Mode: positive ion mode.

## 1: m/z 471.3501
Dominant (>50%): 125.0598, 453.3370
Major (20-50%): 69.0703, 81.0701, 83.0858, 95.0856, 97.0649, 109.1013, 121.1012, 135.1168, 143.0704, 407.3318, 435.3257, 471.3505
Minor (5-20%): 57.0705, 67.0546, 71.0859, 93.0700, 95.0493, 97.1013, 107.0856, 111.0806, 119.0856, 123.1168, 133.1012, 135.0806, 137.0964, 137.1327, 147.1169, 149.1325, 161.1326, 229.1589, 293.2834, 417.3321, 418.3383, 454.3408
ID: Fragments with one fitting formula: 161.1326 C12H17+, 149.1325 C11H17+, 147.1169 C11H15+, 137.1327 C10H17+, 137.0964 C9H13O+, 135.1168 C10H15+, 135.0806 C9H11O+, 125.0598 C7H9O2+, 123.1168 C9H15+, 119.0856 C9H11+, 109.1013 C8H13+, 107.0856 C8H11+, 97.1013 C7H13+, 95.0856 C7H11+, 95.0493 C6H7O+, 93.0700 C7H9+, 83.0858 C6H11+, 81.0701 C6H9+, 71.0859 C5H11+, 69.0703 C5H9+, 67.0546 C5H7+, 57.0705 C4H9+. It comes off at 5.6 min.

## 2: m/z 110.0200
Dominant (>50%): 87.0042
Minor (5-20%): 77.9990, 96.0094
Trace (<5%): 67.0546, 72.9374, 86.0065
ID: Reads as magnesium adduct ion (MgC2H4N3O+). This scan alone may not settle the call. It comes off at 5.4 min.

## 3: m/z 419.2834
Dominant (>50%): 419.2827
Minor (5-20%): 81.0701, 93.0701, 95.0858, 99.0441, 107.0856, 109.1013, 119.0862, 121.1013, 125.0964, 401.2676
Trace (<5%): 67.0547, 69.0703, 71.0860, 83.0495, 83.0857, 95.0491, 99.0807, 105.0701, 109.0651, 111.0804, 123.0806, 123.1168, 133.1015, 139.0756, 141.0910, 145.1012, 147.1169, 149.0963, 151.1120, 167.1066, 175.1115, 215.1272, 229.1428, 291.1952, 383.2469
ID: Fragments with one fitting formula: 151.1120 C10H15O+, 149.0963 C10H13O+, 147.1169 C11H15+, 145.1012 C11H13+, 125.0964 C8H13O+, 123.1168 C9H15+, 123.0806 C8H11O+, 119.0862 C9H11+, 109.1013 C8H13+, 109.0651 C7H9O+, 107.0856 C8H11+, 105.0701 C8H9+, 99.0807 C6H11O+, 95.0858 C7H11+, 93.0701 C7H9+, 83.0857 C6H11+, 83.0495 C5H7O+, 81.0701 C6H9+, 71.0860 C5H11+, 69.0703 C5H9+, 67.0547 C5H7+. It comes off at 4.5 min.

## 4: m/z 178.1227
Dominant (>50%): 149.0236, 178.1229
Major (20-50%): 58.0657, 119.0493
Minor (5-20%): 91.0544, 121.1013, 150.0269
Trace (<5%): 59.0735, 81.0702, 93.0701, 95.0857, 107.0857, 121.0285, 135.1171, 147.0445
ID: Ion C11H16NO+, likely [M]+ of C11H16NO; structure open. It comes off at 4.5 min.

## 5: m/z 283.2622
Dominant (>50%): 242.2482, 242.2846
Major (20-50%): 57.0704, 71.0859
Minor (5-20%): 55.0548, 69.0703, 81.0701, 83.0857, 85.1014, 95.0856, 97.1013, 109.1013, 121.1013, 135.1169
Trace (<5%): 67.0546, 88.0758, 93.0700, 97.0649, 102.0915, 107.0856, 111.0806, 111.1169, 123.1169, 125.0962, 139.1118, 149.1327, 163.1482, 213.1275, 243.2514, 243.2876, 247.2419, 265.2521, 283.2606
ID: Best ion formula, uncertain: C18H35O2+. Much of the strong signal is not assigned to this ion. It comes off at 5.5 min.

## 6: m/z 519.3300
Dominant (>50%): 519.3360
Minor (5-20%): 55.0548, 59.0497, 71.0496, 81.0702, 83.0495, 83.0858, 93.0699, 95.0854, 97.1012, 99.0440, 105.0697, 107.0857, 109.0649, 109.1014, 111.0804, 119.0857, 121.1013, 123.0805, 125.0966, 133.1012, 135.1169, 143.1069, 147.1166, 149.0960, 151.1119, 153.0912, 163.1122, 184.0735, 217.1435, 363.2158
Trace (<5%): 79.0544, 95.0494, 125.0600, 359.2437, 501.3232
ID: Candidate ion formulas, none certain: C30H47O7+ 0.76; C28H48NaO7+ 0.11; C25H47N2O9+ 0.09. Top candidate: [M+H]+ of C30H46O7. Assuming C30H47O7+: peaks explained: 501.3232 C30H45O6+, 363.2158 C21H31O5+, 359.2437 C19H35O6+, 217.1435 C11H21O4+, 163.1122 C11H15O+, 153.0912 C9H13O2+, 151.1119 C10H15O+, 149.0960 C10H13O+, 147.1166 C11H15+, 143.1069 C8H15O2+, 135.1169 C10H15+, 125.0966 C8H13O+, 125.0600 C7H9O2+, 123.0805 C8H11O+, 119.0857 C9H11+, 111.0804 C7H11O+, 109.1014 C8H13+, 109.0649 C7H9O+, 107.0857 C8H11+, 105.0697 C8H9+, 99.0440 C5H7O2+, 97.1012 C7H13+, 95.0854 C7H11+, 95.0494 C6H7O+, 93.0699 C7H9+, 83.0858 C6H11+, 83.0495 C5H7O+, 81.0702 C6H9+, 79.0544 C6H7+, 71.0496 C4H7O+, 59.0497 C3H7O+, 55.0548 C4H7+. It comes off at 4.5 min.

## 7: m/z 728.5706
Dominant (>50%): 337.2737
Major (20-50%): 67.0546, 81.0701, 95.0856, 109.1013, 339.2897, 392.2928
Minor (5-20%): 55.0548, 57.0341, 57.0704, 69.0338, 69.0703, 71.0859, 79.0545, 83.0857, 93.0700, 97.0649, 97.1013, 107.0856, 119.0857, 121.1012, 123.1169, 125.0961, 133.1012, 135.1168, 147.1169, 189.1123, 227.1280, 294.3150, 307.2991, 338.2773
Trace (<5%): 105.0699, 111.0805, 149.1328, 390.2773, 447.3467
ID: Fragments with one fitting formula: 147.1169 C11H15+, 135.1168 C10H15+, 123.1169 C9H15+, 119.0857 C9H11+, 109.1013 C8H13+, 107.0856 C8H11+, 97.1013 C7H13+, 97.0649 C6H9O+, 95.0856 C7H11+, 93.0700 C7H9+, 83.0857 C6H11+, 81.0701 C6H9+, 79.0545 C6H7+, 71.0859 C5H11+, 69.0703 C5H9+, 69.0338 C4H5O+, 67.0546 C5H7+, 57.0704 C4H9+, 57.0341 C3H5O+, 55.0548 C4H7+. Candidate ion formulas, none certain: C41H78NO9+ 0.21. It comes off at 5.6 min.

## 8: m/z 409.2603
Dominant (>50%): 409.2612 [precursor]
Major (20-50%): 81.0702 [C6H9+], 95.0857 [C7H11+], 97.1013 [C7H13+], 105.0702 [C8H9+], 107.0857 [C8H11+], 125.0963 [C8H13O+], 147.1169 [C11H15+]
Minor (5-20%): 55.0550 [C4H7+], 67.0548 [C5H7+], 71.0498 [C4H7O+], 79.0549 [C6H7+], 83.0496 [C5H7O+], 83.0862 [C6H11+], 85.0652 [C5H9O+], 91.0547 [C7H7+], 93.0701 [C7H9+], 95.0496 [C6H7O+], 97.0653 [C6H9O+], 99.0442 [C5H7O2+], 109.0656 [C7H9O+], 109.1014 [C8H13+], 111.0811 [C7H11O+], 119.0858 [C9H11+], 121.1015, 123.0808 [C8H11O+], 127.1125 [C8H15O+], 133.1010, 135.0806 [C9H11O+], 137.0971 [C9H13O+], 149.0969 [C10H13O+], 153.0921 [C9H13O2+], 155.1081, 159.1179 [C12H15+], 163.1128 [C11H15O+], 189.1133 [C9H17O4+]
ID: Best ion formula, uncertain: C23H37O6+. The call may need more than this one scan. It comes off at 4.5 min.

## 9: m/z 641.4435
Dominant (>50%): 81.0701 [C6H9+], 95.0856 [C7H11+], 137.1326 [C10H17+]
Major (20-50%): 57.0704 [C4H9+], 69.0703 [C5H9+], 83.0857 [C6H11+], 93.0700 [C7H9+], 107.0856 [C8H11+], 109.1012 [C8H13+], 121.1012, 125.0961 [C8H13O+], 155.1431 [C10H19O+], 229.1589 [C16H21O+], 241.1588 [C17H21O+], 435.3267 [C30H43O2+], 623.4310 [C39H59O6+ (H2O lost)]
Minor (5-20%): 55.0548 [C4H7+], 67.0547 [C5H7+], 71.0859 [C5H11+], 97.1013 [C7H13+], 105.0699 [C8H9+], 119.0858 [C9H11+], 123.0805 [C8H11O+], 131.0853 [C10H11+], 133.1014, 135.0806 [C9H11O+], 135.1169 [C10H15+], 145.1013 [C11H13+], 147.1169 [C11H15+], 149.0961 [C10H13O+], 151.1119 [C10H15O+], 159.1168 [C12H15+], 175.1118 [C12H15O+], 183.1015 [C10H15O3+], 225.1280 [C16H17O+], 281.1896 [C20H25O+]
ID: Best ion formula, uncertain: C39H61O7+. This ion alone may not settle the call. It comes off at 5.2 min.

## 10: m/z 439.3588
Dominant (>50%): 439.3592 [precursor]
Major (20-50%): 409.3471 [C29H45O+ (CH2O lost)], 421.3493
Minor (5-20%): 57.0704 [C4H9+], 69.0703 [C5H9+], 81.0701 [C6H9+], 83.0857 [C6H11+], 87.0442 [C4H7O2+], 93.0699 [C7H9+], 95.0856 [C7H11+], 97.1013 [C7H13+], 107.0856 [C8H11+], 109.1013 [C8H13+], 121.1013, 123.1169 [C9H15+], 135.1169 [C10H15+], 149.1326 [C11H17+], 259.2055 [C18H27O+ (C12H20O lost)], 375.3266 [C25H43O2+ (C5H4 lost)], 385.3098 [C26H41O2+ (C4H6 lost)], 403.3264
Trace (<5%): 67.0547 [C5H7+], 71.0859 [C5H11+], 89.0599, 99.0442 [C5H7O2+], 119.0856 [C9H11+], 133.1013, 137.1327 [C10H17+], 147.1167 [C11H15+], 161.1328 [C12H17+], 163.1483 [C12H19+], 175.1482 [C13H19+], 283.2062 [C20H27O+ (C10H20O lost)], 386.3144, 410.3498, 422.3540
ID: Best ion formula, uncertain: C30H47O2+. This scan alone may not settle the call. It comes off at 5.7 min.

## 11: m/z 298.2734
Dominant (>50%): 60.0449 [C2H6NO+], 280.2632 [C18H34NO+ (H2O lost)]
Major (20-50%): 67.0546 [C5H7+]
Minor (5-20%): 57.0704 [C4H9+], 69.0703 [C5H9+], 81.0701 [C6H9+], 83.0857 [C6H11+], 93.0700 [C7H9+], 95.0856 [C7H11+], 109.1013 [C8H13+ (C10H23NO2 lost)], 121.1013, 145.1013 [C11H13+ (C7H23NO2 lost)], 250.2530 [C17H32N+ (CH4O2 lost)], 260.2374, 262.2524 [C18H32N+ (2 H2O lost)], 278.2477, 298.2739 [precursor]
Trace (<5%): 55.0548 [C4H7+], 71.0859 [C5H11+], 72.0448, 79.0545, 83.0493, 85.1013, 94.0652, 97.1013 [C7H13+], 107.0857, 119.0856, 123.0805, 123.1169, 127.1118 [C8H15O+ (C10H21NO lost)], 133.0650, 135.1169, 149.1325, 279.1952, 279.2314, 281.2669
ID: Tentatively the lipid SPB 18:2;O2 (C18H35NO2, [M+H]+). It comes off at 4.6 min.

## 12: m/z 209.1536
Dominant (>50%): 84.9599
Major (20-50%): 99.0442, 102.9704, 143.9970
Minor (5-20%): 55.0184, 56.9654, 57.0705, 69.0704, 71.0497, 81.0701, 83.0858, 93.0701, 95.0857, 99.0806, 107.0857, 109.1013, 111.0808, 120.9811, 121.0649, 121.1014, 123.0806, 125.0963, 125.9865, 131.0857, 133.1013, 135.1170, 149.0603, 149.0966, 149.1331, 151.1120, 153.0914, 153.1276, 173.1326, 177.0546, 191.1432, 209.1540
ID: Ion C13H21O2+, likely [M+H]+ of C13H20O2; structure open. It comes off at 4.6 min.

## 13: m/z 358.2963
Dominant (>50%): 177.1640 [C13H21+ (C7H19NO4 lost)]
Major (20-50%): 121.1013
Minor (5-20%): 67.0547 [C5H7+], 69.0702 [C5H9+], 81.0702 [C6H9+], 93.0701 [C7H9+], 95.0856 [C7H11+], 97.0648 [C6H9O+], 99.0441 [C5H7O2+], 99.0805 [C6H11O+], 107.0856 [C8H11+], 109.0648 [C7H9O+], 109.1013 [C8H13+], 119.0857 [C9H11+], 123.0806 [C8H11O+], 123.1172 [C9H15+], 125.0964 [C8H13O+], 133.1013, 135.0804 [C9H11O+], 135.1169 [C10H15+], 137.0961 [C9H13O+], 137.1326 [C10H17+], 139.1119 [C9H15O+], 141.0914 [C8H13O2+], 147.1172 [C11H15+], 149.1326 [C11H17+], 178.1670, 195.1743 [C13H23O+ (C7H17NO3 lost)], 277.2162 [C18H29O2+ (C2H11NO2 lost)], 295.2258 [C18H31O3+ (C2H9NO lost)]
Trace (<5%): 71.0495 [C4H7O+], 83.0859 [C6H11+], 85.0649 [C5H9O+], 139.0756 [C8H11O2+], 151.1120 [C10H15O+], 201.1644
ID: Ion C20H40NO4+, likely [M+NH4]+ of C20H36O4; structure open. It comes off at 4.5 min.

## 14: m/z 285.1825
Dominant (>50%): 85.0650 [C5H9O+], 225.1278 [C16H17O+ (C3H8O lost)]
Major (20-50%): 81.0701 [C6H9+], 267.1739 [C19H23O+ (H2O lost)], 285.1844 [precursor]
Minor (5-20%): 57.0704 [C4H9+], 67.0546 [C5H7+], 69.0702 [C5H9+], 71.0859 [C5H11+], 83.0858 [C6H11+], 95.0857 [C7H11+ (C12H14O2 lost)], 107.0857 [C8H11+ (C11H14O2 lost)], 109.1013 [C8H13+ (C11H12O2 lost)], 123.1171 [C9H15+ (C10H10O2 lost)], 129.0549, 133.1011, 155.0854 [C12H11+ (C7H14O2 lost)], 197.1326 [C15H17+ (C4H8O2 lost)], 207.1172 [C16H15+ (C3H10O2 lost)], 224.1201, 239.1794 [C18H23+ (CH2O2 lost)], 243.1381 [C16H19O2+ (C3H6 lost)], 243.2880, 249.1851, 267.1969
Trace (<5%): 55.0549 [C4H7+], 93.0700 [C7H9+ (C12H16O2 lost)], 97.1013 [C7H13+ (C12H12O2 lost)], 99.0805 [C6H11O+ (C13H14O lost)], 109.0651 [C7H9O+ (C12H16O lost)], 111.0443 [C6H7O2+ (C13H18 lost)], 121.1017, 123.0805 [C8H11O+ (C11H14O lost)], 147.0804 [C10H11O+ (C9H14O lost)], 147.1172 [C11H15+ (C8H10O2 lost)], 197.0967 [C14H13O+ (C5H12O lost)]
ID: Best ion formula, uncertain: C19H25O2+. It comes off at 5.0 min.

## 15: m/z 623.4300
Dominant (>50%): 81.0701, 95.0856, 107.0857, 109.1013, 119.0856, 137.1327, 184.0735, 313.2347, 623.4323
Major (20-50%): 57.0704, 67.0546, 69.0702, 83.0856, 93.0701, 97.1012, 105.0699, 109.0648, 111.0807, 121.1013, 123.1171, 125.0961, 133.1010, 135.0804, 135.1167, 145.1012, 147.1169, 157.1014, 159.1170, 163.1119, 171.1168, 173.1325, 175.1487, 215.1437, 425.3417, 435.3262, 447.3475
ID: Fragments with one fitting formula: 173.1325 C13H17+, 171.1168 C13H15+, 159.1170 C12H15+, 157.1014 C12H13+, 147.1169 C11H15+, 145.1012 C11H13+, 137.1327 C10H17+, 135.1167 C10H15+, 123.1171 C9H15+, 119.0856 C9H11+, 111.0807 C7H11O+, 109.1013 C8H13+, 107.0857 C8H11+, 105.0699 C8H9+, 97.1012 C7H13+, 95.0856 C7H11+, 93.0701 C7H9+, 83.0856 C6H11+, 81.0701 C6H9+, 69.0702 C5H9+, 67.0546 C5H7+, 57.0704 C4H9+. It comes off at 5.2 min.

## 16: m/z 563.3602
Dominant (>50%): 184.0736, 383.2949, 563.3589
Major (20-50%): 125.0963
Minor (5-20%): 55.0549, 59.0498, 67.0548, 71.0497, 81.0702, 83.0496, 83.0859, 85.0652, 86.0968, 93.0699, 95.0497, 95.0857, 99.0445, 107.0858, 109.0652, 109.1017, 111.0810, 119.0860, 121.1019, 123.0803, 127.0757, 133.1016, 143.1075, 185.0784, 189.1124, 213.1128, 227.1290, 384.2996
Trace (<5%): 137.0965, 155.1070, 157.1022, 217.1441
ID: Fragments with one fitting formula: 143.1075 C8H15O2+, 127.0757 C7H11O2+, 125.0963 C8H13O+, 119.0860 C9H11+, 111.0810 C7H11O+, 109.1017 C8H13+, 109.0652 C7H9O+, 107.0858 C8H11+, 99.0445 C5H7O2+, 95.0857 C7H11+, 95.0497 C6H7O+, 93.0699 C7H9+, 86.0968 C5H12N+, 85.0652 C5H9O+, 83.0859 C6H11+, 83.0496 C5H7O+, 81.0702 C6H9+, 71.0497 C4H7O+, 67.0548 C5H7+, 59.0498 C3H7O+, 55.0549 C4H7+. It comes off at 4.5 min.

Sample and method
Organism or sample type: Homo sapiens
Instrument: Q Exactive
Preparation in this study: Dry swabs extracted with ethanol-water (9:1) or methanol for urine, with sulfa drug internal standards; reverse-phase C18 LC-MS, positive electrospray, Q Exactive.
Clinical group: healthy
Material: vagina
Extract: ethanol-water (9:1)
Method: C18 positive ESI, Q Exactive
Project: Amerindians UrbanizationGradient
Keywords: feces, urine, skin, urban
